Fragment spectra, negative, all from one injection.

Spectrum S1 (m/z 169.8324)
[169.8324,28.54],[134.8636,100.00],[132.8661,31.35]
Reads as inorganic or metal-containing ion. A better scan would help confirm this. Estimated probability 0.76. RT = 0.5 min Collision energy 30.

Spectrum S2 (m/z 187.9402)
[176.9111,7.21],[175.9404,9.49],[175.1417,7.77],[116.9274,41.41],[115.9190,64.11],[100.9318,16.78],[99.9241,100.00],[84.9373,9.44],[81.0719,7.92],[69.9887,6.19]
Reads as inorganic or metal-containing ion. Estimated probability 0.80. RT = 0.6 min Collision energy 30.

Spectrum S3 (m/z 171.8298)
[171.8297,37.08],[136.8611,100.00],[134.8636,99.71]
Reads as inorganic or metal-containing ion. Estimated probability 0.65. RT = 0.6 min Collision energy 30.

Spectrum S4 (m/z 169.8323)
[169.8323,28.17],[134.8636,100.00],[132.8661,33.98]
Reads as inorganic or metal-containing ion. A better scan would help confirm this. Estimated probability 0.77. RT = 0.6 min Collision energy 30.

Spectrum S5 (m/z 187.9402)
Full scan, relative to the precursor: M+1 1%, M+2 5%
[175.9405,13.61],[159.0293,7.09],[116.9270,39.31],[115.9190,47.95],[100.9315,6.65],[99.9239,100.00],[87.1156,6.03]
Reads as inorganic or metal-containing ion. Estimated probability 0.80. RT = 0.6 min Collision energy 30.

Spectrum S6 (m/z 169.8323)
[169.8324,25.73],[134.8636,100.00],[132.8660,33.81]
Reads as inorganic or metal-containing ion. A better scan would help confirm this. Estimated probability 0.77. RT = 0.6 min Collision energy 30.

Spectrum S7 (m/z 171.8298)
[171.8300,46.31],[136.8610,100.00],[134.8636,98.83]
Reads as inorganic or metal-containing ion. Estimated probability 0.65. RT = 0.7 min Collision energy 30.

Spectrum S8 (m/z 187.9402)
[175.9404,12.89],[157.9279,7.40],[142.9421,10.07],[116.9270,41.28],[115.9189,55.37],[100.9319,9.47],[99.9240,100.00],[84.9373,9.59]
Reads as inorganic or metal-containing ion. Estimated probability 0.80. RT = 0.7 min Collision energy 30.

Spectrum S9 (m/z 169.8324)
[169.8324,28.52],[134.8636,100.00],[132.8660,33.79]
Reads as inorganic or metal-containing ion. A better scan would help confirm this. Estimated probability 0.76. RT = 0.7 min Collision energy 30.

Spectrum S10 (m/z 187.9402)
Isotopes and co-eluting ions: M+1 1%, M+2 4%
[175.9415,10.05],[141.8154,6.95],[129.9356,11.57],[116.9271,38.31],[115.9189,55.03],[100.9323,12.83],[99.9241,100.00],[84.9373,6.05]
Reads as inorganic or metal-containing ion. Estimated probability 0.80. RT = 0.7 min Collision energy 30.

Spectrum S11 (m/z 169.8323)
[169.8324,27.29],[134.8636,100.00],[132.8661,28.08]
Reads as inorganic or metal-containing ion. A better scan would help confirm this. Estimated probability 0.77. RT = 0.7 min Collision energy 30.

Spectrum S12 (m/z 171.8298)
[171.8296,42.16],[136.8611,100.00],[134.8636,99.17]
Reads as inorganic or metal-containing ion. Estimated probability 0.65. RT = 0.8 min Collision energy 30.

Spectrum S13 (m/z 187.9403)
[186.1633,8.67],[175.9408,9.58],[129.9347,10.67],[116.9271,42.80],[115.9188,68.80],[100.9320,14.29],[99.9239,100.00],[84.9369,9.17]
Reads as inorganic or metal-containing ion. Estimated probability 0.80. RT = 0.8 min Collision energy 30.

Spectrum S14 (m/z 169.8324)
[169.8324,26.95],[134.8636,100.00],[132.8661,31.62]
Reads as inorganic or metal-containing ion. A better scan would help confirm this. Estimated probability 0.77. RT = 0.8 min Collision energy 30.

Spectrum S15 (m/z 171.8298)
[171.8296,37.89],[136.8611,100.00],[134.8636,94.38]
Reads as inorganic or metal-containing ion. Estimated probability 0.65. RT = 0.8 min Collision energy 30.

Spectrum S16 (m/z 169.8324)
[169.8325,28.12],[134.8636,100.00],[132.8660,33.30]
Reads as inorganic or metal-containing ion. A better scan would help confirm this. Estimated probability 0.77. RT = 0.8 min Collision energy 30.

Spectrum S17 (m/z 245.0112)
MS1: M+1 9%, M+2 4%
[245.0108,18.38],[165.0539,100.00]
Best ion formula, uncertain: C9H9O6S-. A better scan would help confirm this. Estimated probability 0.86. RT = 0.9 min Collision energy 30.
Ranked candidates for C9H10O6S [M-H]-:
Paeonol sulfate, COc1ccc(C(C)=O)c(OS(=O)(=O)O)c1 (19%)
ethyl 4-hydroxybenzoate sulfate, CCOC(=O)c1ccc(OS(=O)(=O)O)cc1 (3%)
3-ethoxycarbonyl-4-hydroxybenzenesulfonic acid, CCOC(=O)c1cc(S(=O)(=O)O)ccc1O (3%)
something else (75%)
Peak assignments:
245.0108 C9H9O6S- precursor
165.0539 C9H9O3- (loss of SO3)

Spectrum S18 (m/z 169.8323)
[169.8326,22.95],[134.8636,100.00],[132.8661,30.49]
Reads as inorganic or metal-containing ion. A better scan would help confirm this. Estimated probability 0.78. RT = 0.9 min Collision energy 30.

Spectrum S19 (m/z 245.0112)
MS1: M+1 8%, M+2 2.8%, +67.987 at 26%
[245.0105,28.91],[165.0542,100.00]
Likely formula C9H10O6S ([M-H]-, ion C9H9O6S-). Estimated probability 0.75. RT = 0.9 min Collision energy 30.
Ranked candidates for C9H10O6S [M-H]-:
Paeonol sulfate, COc1ccc(C(C)=O)c(OS(=O)(=O)O)c1 (23%)
ethyl 4-hydroxybenzoate sulfate, CCOC(=O)c1ccc(OS(=O)(=O)O)cc1 (4%)
3-ethoxycarbonyl-4-hydroxybenzenesulfonic acid, CCOC(=O)c1cc(S(=O)(=O)O)ccc1O (4%)
something else (69%)
Peak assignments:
245.0105 C9H9O6S- precursor
165.0542 C9H9O3- (loss of SO3)

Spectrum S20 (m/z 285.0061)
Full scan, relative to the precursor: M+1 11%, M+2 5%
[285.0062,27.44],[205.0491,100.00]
Likely formula C11H10O7S ([M-H]-, ion C11H9O7S-). Estimated probability 0.75. RT = 0.9 min Collision energy 30.
Peak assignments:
285.0062 C11H9O7S- precursor
205.0491 C11H9O4- (loss of SO3)

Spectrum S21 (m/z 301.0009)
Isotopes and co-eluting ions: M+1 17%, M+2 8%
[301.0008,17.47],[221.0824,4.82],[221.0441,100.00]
Best ion formula, uncertain: C11H9O8S-. A better scan would help confirm this. Estimated probability 0.89. RT = 1.0 min Collision energy 30.
Peak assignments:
301.0008 C11H9O8S- precursor
221.0441 C11H9O5- (loss of SO3)

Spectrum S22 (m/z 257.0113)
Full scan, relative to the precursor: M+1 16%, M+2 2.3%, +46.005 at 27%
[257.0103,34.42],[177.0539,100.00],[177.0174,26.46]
Best ion formula, uncertain: C10H9O6S-. Estimated probability 0.78. RT = 1.0 min Collision energy 30.
Peak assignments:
257.0103 C10H9O6S- precursor
177.0539 C10H9O3- (loss of SO3)
177.0174 C9H5O4- (loss of CH4O2S)

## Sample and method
Species: Homo sapiens
MS platform: Thermo Q Exactive Plus Orbitrap
Method: HILIC, negative mode
Material: jejunum lumen supernatant
Time: time point 11
This injection: factor: Time point 11
Data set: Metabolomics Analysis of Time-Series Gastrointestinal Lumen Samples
